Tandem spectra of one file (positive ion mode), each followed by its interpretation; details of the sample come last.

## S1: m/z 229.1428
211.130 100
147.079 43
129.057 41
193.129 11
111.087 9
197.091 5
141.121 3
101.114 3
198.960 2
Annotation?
Tentative composition C12H21O4+. A better scan would help confirm this. It comes off at 18.8 min.

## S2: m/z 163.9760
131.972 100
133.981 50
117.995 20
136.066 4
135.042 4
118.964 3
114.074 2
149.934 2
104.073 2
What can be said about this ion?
Likely inorganic or metal-containing ion. A better scan would help confirm this. Confidence 0.71. It comes off at 18.8 min.

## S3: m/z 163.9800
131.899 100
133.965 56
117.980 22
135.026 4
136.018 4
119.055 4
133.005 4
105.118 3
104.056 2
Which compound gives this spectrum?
Likely inorganic or metal-containing ion. A better scan would help confirm this. Confidence 0.78. It comes off at 18.9 min.

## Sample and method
MS platform: LTQ Orbitrap Velos (Thermo Scientific)
Preparation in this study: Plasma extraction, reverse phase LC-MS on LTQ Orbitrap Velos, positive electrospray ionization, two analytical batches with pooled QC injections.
Sample metadata: run type: pooled QC
Data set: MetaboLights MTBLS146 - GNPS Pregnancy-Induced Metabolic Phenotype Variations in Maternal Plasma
Keywords: Homo sapiens
Repository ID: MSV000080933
